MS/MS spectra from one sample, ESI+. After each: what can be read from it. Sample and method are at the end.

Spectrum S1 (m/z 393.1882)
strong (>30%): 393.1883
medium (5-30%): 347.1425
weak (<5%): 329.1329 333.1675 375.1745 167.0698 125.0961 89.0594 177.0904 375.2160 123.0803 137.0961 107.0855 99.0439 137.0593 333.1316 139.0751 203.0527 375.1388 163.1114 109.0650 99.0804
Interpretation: Precursor loses C2H4O2 to 333.1675. Fragments with one fitting formula: 163.1114 C11H15O+, 137.0961 C9H13O+, 125.0961 C8H13O+, 123.0803 C8H11O+, 107.0855 C8H11+, 99.0439 C5H7O2+, 89.0594 C4H9O2+. No confident formula. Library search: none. tR 2.9 min.

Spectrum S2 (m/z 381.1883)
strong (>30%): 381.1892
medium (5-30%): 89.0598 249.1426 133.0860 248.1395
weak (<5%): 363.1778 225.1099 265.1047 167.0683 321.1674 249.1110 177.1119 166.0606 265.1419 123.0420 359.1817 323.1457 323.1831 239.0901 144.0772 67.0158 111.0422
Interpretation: Ion C18H30NaO7+, likely [M+Na]+ of C18H30O7; structure open. Estimated probability 0.71. tR 2.9 min.
Assigned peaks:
- m/z 67.0158 C2H4NaO+
- m/z 89.0598 C4H9O2+
- m/z 111.0422 C4H8NaO2+
- m/z 123.0420 C5H8NaO2+
- m/z 133.0860 C6H13O3+
- m/z 167.0683 C7H12NaO3+
- m/z 177.1119 C8H17O4+
- m/z 225.1099 C10H18NaO4+
- m/z 265.1047 C12H18NaO5+
- m/z 265.1419 C13H22NaO4+
- m/z 321.1674 C16H26NaO5+ (loss of C2H4O2)
- m/z 323.1457 C15H24NaO6+ (loss of C3H6O)
- m/z 323.1831 C16H28NaO5+ (loss of C2H2O2)
- m/z 363.1778 C18H28NaO6+ (loss of H2O)
- m/z 381.1892 precursor

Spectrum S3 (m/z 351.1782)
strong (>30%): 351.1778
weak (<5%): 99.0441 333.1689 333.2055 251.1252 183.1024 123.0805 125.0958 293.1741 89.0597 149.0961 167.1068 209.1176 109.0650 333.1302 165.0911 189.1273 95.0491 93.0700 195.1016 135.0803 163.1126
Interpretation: Ion C17H28NaO6+, likely [M+Na]+ of C17H28O6; structure open. Estimated probability 0.89. tR 2.9 min.
Assigned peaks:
- m/z 89.0597 C4H9O2+
- m/z 93.0700 C7H9+
- m/z 95.0491 C6H7O+
- m/z 99.0441 C5H7O2+
- m/z 109.0650 C7H9O+
- m/z 123.0805 C8H11O+
- m/z 125.0958 C8H13O+
- m/z 135.0803 C9H11O+
- m/z 149.0961 C10H13O+
- m/z 163.1126 C11H15O+
- m/z 165.0911 C10H13O2+
- m/z 167.1068 C10H15O2+
- m/z 183.1024 C10H15O3+
- m/z 189.1273 C13H17O+
- m/z 195.1016 C11H15O3+
- m/z 209.1176 C12H17O3+
- m/z 251.1252 C12H20NaO4+
- m/z 293.1741 C17H25O4+ (loss of H3NaO2)
- m/z 351.1778 precursor

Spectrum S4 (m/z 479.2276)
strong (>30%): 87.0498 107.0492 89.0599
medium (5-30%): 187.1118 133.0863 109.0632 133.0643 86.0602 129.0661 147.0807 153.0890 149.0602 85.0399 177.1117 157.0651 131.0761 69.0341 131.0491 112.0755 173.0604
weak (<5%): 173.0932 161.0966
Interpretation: The ion is C25H35O9+. A better scan would help confirm this. Estimated probability 0.97. tR 3.0 min.
Assigned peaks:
- m/z 69.0341 C4H5O+
- m/z 89.0599 C4H9O2+
- m/z 107.0492 C7H7O+
- m/z 131.0491 C9H7O+
- m/z 133.0643 C9H9O+
- m/z 133.0863 C6H13O3+
- m/z 147.0807 C10H11O+
- m/z 149.0602 C9H9O2+
- m/z 157.0651 C11H9O+
- m/z 161.0966 C11H13O+
- m/z 173.0604 C11H9O2+
- m/z 177.1117 C8H17O4+
- m/z 187.1118 C13H15O+

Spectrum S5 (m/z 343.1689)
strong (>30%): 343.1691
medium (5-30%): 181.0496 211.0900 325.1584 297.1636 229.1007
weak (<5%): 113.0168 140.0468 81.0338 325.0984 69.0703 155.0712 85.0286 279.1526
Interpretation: Tentative composition C16H27N2O4S+. Estimated probability 0.61. tR 3.1 min.
Assigned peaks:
- m/z 69.0703 C5H9+
- m/z 81.0338 C5H5O+
- m/z 85.0286 C4H5O2+
- m/z 113.0168 C4H5N2S+
- m/z 155.0712 C8H11O3+
- m/z 181.0496 C9H9O4+
- m/z 211.0900 C10H15N2OS+
- m/z 229.1007 C10H17N2O2S+
- m/z 279.1526 C15H23N2OS+ (loss of CH2O2 + H2O)
- m/z 297.1636 C15H25N2O2S+ (loss of CH2O2)
- m/z 325.1584 C16H25N2O3S+ (loss of H2O)
- m/z 343.1691 precursor

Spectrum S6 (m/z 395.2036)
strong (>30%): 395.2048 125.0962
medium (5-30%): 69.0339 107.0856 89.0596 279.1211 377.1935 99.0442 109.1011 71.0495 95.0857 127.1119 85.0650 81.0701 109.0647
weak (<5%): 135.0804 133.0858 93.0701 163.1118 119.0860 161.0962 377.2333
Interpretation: Tentative composition C19H32NaO7+. Another ion of the same compound would help confirm this. Estimated probability 0.54. tR 3.2 min.
Assigned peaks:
- m/z 69.0339 C4H5O+
- m/z 71.0495 C4H7O+
- m/z 81.0701 C6H9+
- m/z 85.0650 C5H9O+
- m/z 89.0596 C4H9O2+
- m/z 93.0701 C7H9+
- m/z 95.0857 C7H11+
- m/z 99.0442 C5H7O2+
- m/z 107.0856 C8H11+
- m/z 109.0647 C7H9O+
- m/z 109.1011 C8H13+
- m/z 119.0860 C9H11+
- m/z 125.0962 C8H13O+
- m/z 127.1119 C8H15O+
- m/z 133.0858 C6H13O3+
- m/z 135.0804 C9H11O+
- m/z 161.0962 C11H13O+
- m/z 163.1118 C11H15O+
- m/z 279.1211 C13H20NaO5+
- m/z 377.1935 C19H30NaO6+ (loss of H2O)
- m/z 395.2048 precursor

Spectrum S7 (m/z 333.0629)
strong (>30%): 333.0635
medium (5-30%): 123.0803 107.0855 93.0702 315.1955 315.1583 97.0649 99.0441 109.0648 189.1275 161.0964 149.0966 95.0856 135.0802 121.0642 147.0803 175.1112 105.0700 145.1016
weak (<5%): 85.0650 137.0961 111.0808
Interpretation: [M+Na]+ of C12H14N4O4S, probably Sulfadimethoxine, COc1cc(NS(=O)(=O)c2ccc(N)cc2)nc(OC)n1. Likely class: Benzene and substituted derivatives. Another ion of the same compound would help confirm this. Estimated probability 0.73. tR 3.3 min.
Assigned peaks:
- m/z 85.0650 C5H9O+
- m/z 93.0702 C7H9+
- m/z 95.0856 C7H11+
- m/z 97.0649 C6H9O+
- m/z 99.0441 C5H7O2+
- m/z 105.0700 C8H9+
- m/z 107.0855 C8H11+
- m/z 109.0648 C7H9O+
- m/z 111.0808 C7H11O+
- m/z 121.0642 C8H9O+
- m/z 123.0803 C8H11O+
- m/z 135.0802 C9H11O+
- m/z 137.0961 C9H13O+
- m/z 147.0803 C10H11O+
- m/z 149.0966 C10H13O+
- m/z 175.1112 C10H13N3+•
- m/z 333.0635 precursor

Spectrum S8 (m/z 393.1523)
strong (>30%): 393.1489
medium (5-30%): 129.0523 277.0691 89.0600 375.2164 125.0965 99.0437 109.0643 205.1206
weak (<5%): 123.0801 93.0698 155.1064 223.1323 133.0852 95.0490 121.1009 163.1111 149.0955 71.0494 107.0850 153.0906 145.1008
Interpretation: Fragments with one fitting formula: 155.1064 C9H15O2+, 145.1008 C11H13+, 125.0965 C8H13O+, 123.0801 C8H11O+, 121.1009 C9H13+, 107.0850 C8H11+, 99.0437 C5H7O2+, 95.0490 C6H7O+, 93.0698 C7H9+, 89.0600 C4H9O2+, 71.0494 C4H7O+. Ranked ion formulas (unconfirmed): C18H26NaO8+ (score 0.17, explains 86%). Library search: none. tR 3.3 min.

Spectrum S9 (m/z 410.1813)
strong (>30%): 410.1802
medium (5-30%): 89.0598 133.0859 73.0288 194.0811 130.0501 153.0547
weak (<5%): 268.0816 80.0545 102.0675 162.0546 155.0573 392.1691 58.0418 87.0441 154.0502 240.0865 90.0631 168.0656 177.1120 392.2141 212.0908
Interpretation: Ranked ion formulas (unconfirmed): C20H28NO8+ (score 0.87, explains 88%). Top candidate: [M+H]+ of C20H27NO8. Under C20H28NO8+: fragment formulas: 392.1691 C20H26NO7+, 268.0816 C12H14NO6+, 240.0865 C11H14NO5+, 212.0908 C10H14NO4+, 194.0811 C10H12NO3+, 177.1120 C8H17O4+, 168.0656 C8H10NO3+, 162.0546 C9H8NO2+, 154.0502 C7H8NO3+, 153.0547 C8H9O3+, 133.0859 C6H13O3+, 130.0501 C5H8NO3+, 89.0598 C4H9O2+, 87.0441 C4H7O2+, 73.0288 C3H5O2+. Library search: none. tR 3.3 min.

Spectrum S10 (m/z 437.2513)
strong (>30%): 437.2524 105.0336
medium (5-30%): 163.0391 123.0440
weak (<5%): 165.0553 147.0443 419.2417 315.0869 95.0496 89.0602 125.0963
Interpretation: Fragments with one fitting formula: 123.0440 C7H7O2+. Ranked ion formulas (unconfirmed): C22H38NaO7+ (score 0.23, explains 87%). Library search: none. tR 3.4 min.

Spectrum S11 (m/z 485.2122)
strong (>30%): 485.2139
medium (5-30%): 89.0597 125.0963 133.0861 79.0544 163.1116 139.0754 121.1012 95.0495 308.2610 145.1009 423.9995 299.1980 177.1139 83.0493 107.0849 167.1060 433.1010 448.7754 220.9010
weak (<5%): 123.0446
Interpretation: Tentative composition C25H34NaO8+. A better scan would help confirm this. Estimated probability 0.78. tR 3.5 min.
Assigned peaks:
- m/z 79.0544 C6H7+
- m/z 83.0493 C5H7O+
- m/z 89.0597 C4H9O2+
- m/z 95.0495 C6H7O+
- m/z 107.0849 C8H11+
- m/z 121.1012 C9H13+
- m/z 123.0446 C7H7O2+
- m/z 125.0963 C8H13O+
- m/z 133.0861 C6H13O3+
- m/z 139.0754 C8H11O2+
- m/z 145.1009 C11H13+
- m/z 163.1116 C11H15O+
- m/z 167.1060 C10H15O2+
- m/z 299.1980 C18H28NaO2+
- m/z 485.2139 precursor

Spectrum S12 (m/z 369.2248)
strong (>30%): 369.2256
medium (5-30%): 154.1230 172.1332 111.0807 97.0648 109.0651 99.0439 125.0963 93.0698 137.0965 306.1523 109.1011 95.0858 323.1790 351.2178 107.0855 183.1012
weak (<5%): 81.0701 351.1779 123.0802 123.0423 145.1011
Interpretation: Fragments with one fitting formula: 172.1332 C9H18NO2+, 154.1230 C9H16NO+, 145.1011 C11H13+, 137.0965 C9H13O+, 125.0963 C8H13O+, 123.0802 C8H11O+, 111.0807 C7H11O+, 109.1011 C8H13+, 109.0651 C7H9O+, 107.0855 C8H11+, 99.0439 C5H7O2+, 97.0648 C6H9O+, 95.0858 C7H11+, 93.0698 C7H9+, 81.0701 C6H9+. No confident formula. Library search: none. tR 3.5 min.

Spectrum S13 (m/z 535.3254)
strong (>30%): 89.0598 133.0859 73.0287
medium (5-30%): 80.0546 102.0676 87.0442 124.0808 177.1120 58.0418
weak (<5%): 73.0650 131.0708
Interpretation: Fragments with one fitting formula: 133.0859 C6H13O3+, 89.0598 C4H9O2+, 87.0442 C4H7O2+, 73.0287 C3H5O2+. Ranked ion formulas (unconfirmed): C30H47O8+ (score 0.32, explains 79%). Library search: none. tR 3.5 min.

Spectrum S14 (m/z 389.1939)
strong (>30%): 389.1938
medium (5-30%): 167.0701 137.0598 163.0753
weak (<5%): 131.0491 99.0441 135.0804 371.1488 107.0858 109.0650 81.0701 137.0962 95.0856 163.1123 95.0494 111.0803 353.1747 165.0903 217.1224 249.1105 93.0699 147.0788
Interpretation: Tentative composition C20H30NaO6+. Estimated probability 0.62. tR 3.6 min.
Assigned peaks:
- m/z 81.0701 C6H9+
- m/z 93.0699 C7H9+
- m/z 95.0494 C6H7O+
- m/z 95.0856 C7H11+
- m/z 99.0441 C5H7O2+
- m/z 107.0858 C8H11+
- m/z 109.0650 C7H9O+
- m/z 111.0803 C7H11O+
- m/z 131.0491 C9H7O+
- m/z 135.0804 C9H11O+
- m/z 137.0598 C8H9O2+
- m/z 137.0962 C9H13O+
- m/z 147.0788 C8H12NaO+
- m/z 163.0753 C10H11O2+
- m/z 163.1123 C11H15O+
- m/z 165.0903 C10H13O2+
- m/z 167.0701 C9H11O3+
- m/z 217.1224 C14H17O2+
- m/z 249.1105 C12H18NaO4+
- m/z 389.1938 precursor

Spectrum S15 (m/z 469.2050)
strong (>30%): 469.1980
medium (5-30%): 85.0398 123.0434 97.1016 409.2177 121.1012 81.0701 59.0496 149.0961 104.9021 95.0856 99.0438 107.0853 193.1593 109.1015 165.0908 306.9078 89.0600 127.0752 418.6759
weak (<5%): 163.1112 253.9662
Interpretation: Fragments with one fitting formula: 149.0961 C10H13O+, 127.0752 C7H11O2+, 121.1012 C9H13+, 109.1015 C8H13+, 107.0853 C8H11+, 99.0438 C5H7O2+, 97.1016 C7H13+, 95.0856 C7H11+, 89.0600 C4H9O2+, 85.0398 C3H5N2O+, 81.0701 C6H9+, 59.0496 C3H7O+. No confident formula. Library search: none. tR 3.6 min.

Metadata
Source: Homo sapiens
Mass spectrometer: Q Exactive
Material: skin swab
Time: day 1
Method: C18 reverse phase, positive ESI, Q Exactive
Clinical group: Staphylococcus aureus device infection
Extract: ethanol-water (1:1)
Treatment: bacteriophage therapy with antibiotics
Data set: Bacteriophage
